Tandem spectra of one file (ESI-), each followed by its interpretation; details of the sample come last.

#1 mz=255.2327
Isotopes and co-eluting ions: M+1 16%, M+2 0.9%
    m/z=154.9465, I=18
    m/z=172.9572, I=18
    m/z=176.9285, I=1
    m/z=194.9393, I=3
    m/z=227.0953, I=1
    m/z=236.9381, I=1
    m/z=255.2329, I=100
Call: Best ion formula, uncertain: C16H31O2-. RT = 972 s Collision energy 30.

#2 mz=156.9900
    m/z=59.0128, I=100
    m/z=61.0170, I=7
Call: Precursor loses H3PO4 to 59.0128. No formula scored well. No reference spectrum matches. The spectrum may be mixed. RT = 973 s Collision energy 30.

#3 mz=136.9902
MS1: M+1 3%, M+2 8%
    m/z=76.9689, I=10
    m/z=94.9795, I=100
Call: Best ion formula, uncertain: C3H5O4S-. A better scan would help confirm this. RT = 974 s Collision energy 30.
Assigned peaks: 76.9689 CHO2S- (C2H4O2 lost); 94.9795 CH3O3S- (C2H2O lost)

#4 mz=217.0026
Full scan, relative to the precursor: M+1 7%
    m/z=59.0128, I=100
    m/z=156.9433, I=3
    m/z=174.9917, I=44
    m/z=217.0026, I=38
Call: Precursor loses C2H2O to 174.9917. Candidate ion formulas, none certain: C4H11O6P2-, score 0.26. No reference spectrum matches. RT = 974 s Collision energy 30.

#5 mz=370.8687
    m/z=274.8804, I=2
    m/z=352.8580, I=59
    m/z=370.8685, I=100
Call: Likely inorganic or metal-containing ion. RT = 974 s Collision energy 30.

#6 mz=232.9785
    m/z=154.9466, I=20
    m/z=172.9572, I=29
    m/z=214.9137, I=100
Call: Likely inorganic or metal-containing ion. The spectrum may be mixed. RT = 975 s Collision energy 30.

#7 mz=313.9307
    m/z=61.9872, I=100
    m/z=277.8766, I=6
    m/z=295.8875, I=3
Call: Likely inorganic or metal-containing ion. RT = 975 s Collision energy 30.

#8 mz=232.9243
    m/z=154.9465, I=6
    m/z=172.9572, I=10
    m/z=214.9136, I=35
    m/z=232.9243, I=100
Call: Likely inorganic or metal-containing ion. RT = 975 s Collision energy 30.

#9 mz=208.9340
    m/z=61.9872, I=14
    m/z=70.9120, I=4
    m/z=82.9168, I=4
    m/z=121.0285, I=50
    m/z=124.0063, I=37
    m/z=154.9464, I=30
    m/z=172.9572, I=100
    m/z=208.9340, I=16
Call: Likely metal adduct ion. RT = 976 s Collision energy 30.

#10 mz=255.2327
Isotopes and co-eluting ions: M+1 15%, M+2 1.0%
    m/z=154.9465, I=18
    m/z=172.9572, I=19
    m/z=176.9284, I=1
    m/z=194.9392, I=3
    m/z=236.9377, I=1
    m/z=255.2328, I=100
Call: Best ion formula, uncertain: C16H31O2-. RT = 976 s Collision energy 30.

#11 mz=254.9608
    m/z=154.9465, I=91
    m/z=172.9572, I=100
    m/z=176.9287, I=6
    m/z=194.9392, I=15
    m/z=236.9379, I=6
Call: Likely inorganic or metal-containing ion. The spectrum may be mixed. RT = 976 s Collision energy 30.

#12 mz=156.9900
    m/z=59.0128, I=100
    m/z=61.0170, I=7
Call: Precursor loses H3PO4 to 59.0128. No formula scored well. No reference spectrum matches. The spectrum may be mixed. RT = 977 s Collision energy 30.

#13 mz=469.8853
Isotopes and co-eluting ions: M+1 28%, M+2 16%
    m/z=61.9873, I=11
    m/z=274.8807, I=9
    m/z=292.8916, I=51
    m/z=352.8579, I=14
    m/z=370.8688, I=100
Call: Likely inorganic or metal-containing ion. RT = 977 s Collision energy 30.

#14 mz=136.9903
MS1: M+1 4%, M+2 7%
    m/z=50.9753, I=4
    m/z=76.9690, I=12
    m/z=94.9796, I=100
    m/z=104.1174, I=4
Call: Best ion formula, uncertain: C3H5O4S-. A better scan would help confirm this. RT = 977 s Collision energy 30.
Assigned peaks: 76.9690 CHO2S- (C2H4O2 lost); 94.9796 CH3O3S- (C2H2O lost)

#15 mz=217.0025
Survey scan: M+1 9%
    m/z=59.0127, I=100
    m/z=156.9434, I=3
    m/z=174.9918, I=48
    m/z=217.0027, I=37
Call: Precursor loses C2H2O to 174.9918. Candidate ion formulas, none certain: C4H11O6P2-, score 0.33. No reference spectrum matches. RT = 978 s Collision energy 30.

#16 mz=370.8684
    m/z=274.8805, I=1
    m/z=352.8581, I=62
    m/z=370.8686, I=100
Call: Likely inorganic or metal-containing ion. RT = 978 s Collision energy 30.

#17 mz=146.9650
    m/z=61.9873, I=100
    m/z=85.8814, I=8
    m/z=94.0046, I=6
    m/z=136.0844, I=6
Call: Likely inorganic or metal-containing ion. RT = 978 s Collision energy 30.

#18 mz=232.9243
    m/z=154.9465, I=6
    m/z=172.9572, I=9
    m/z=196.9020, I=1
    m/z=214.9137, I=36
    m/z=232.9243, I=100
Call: Likely inorganic or metal-containing ion. RT = 978 s Collision energy 30.

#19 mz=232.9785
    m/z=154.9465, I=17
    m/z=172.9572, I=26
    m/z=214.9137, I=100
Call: Likely inorganic or metal-containing ion. The spectrum may be mixed. RT = 979 s Collision energy 30.

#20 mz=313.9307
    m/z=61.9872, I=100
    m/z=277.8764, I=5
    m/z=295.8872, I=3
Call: Likely inorganic or metal-containing ion. RT = 979 s Collision energy 30.

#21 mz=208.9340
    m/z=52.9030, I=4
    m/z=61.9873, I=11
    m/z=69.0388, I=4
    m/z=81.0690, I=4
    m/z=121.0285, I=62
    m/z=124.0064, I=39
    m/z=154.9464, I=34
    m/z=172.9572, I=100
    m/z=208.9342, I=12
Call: Likely metal adduct ion. RT = 979 s Collision energy 30.

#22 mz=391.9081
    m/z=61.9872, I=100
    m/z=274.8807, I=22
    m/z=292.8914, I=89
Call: Likely inorganic or metal-containing ion. RT = 980 s Collision energy 30.

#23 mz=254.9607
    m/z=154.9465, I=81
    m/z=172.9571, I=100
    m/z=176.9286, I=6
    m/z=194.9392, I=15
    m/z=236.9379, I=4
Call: Likely inorganic or metal-containing ion. The spectrum may be mixed. RT = 981 s Collision energy 30.

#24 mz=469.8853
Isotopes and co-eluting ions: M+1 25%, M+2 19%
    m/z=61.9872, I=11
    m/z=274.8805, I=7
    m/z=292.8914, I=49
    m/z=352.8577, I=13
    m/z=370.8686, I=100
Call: Likely inorganic or metal-containing ion. RT = 981 s Collision energy 30.

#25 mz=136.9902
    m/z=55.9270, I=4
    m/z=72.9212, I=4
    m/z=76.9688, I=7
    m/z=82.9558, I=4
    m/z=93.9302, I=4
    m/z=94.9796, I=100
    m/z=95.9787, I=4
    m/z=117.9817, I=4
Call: Best ion formula, uncertain: C3H5O4S-. RT = 981 s Collision energy 30.
Assigned peaks: 76.9688 CHO2S- (C2H4O2 lost); 94.9796 CH3O3S- (C2H2O lost)

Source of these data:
Organism or sample type: Mus musculus
MS platform: Thermo Q Exactive HF-X Orbitrap
Study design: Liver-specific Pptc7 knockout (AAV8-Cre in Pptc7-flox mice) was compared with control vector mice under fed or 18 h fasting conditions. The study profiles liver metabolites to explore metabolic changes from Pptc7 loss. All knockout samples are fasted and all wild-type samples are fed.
Run details: extract: acetonitrile/methanol/water 4/4/2; material: Liver; method: HILIC negative mode; genotype: wild type; treatment: fed (control)
Title: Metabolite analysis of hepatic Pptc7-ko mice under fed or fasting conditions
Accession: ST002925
